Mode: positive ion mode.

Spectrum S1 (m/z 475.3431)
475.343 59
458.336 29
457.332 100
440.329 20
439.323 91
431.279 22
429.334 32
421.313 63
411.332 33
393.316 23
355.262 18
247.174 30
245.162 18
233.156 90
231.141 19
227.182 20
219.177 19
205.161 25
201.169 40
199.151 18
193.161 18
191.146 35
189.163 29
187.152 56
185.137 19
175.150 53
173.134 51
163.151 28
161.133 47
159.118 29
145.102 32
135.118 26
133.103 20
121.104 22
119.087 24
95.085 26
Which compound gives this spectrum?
The ion is C29H47O5+. A better scan would help confirm this. Confidence 0.96. It comes off at 5.7 min.
Peak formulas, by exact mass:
  95.085 C7H11+
  119.087 C9H11+
  133.103 C10H13+
  135.118 C10H15+
  145.102 C11H13+
  159.118 C12H15+
  161.133 C12H17+
  163.151 C12H19+
  173.134 C13H17+
  175.150 C13H19+
  189.163 C14H21+
  191.146 C13H19O+
  193.161 C13H21O+
  199.151 C15H19+
  205.161 C14H21O+
  219.177 C15H23O+
  227.182 C17H23+
  231.141 C15H19O2+
  233.156 C15H21O2+
  355.262 C24H35O2+
  393.316 C28H41O+ loss of CH6O4
  411.332 C28H43O2+ loss of CH2O2 + H2O
  421.313 C29H41O2+ loss of 3 H2O
  429.334 C28H45O3+ loss of CH2O2
  431.279 C26H39O5+ loss of C3H8
  439.323 C29H43O3+ loss of 2 H2O
  457.332 C29H45O4+ loss of H2O
  475.343 C29H47O5+ (precursor)

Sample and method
Organism or sample type: Mus musculus
Instrument: maXis
Preparation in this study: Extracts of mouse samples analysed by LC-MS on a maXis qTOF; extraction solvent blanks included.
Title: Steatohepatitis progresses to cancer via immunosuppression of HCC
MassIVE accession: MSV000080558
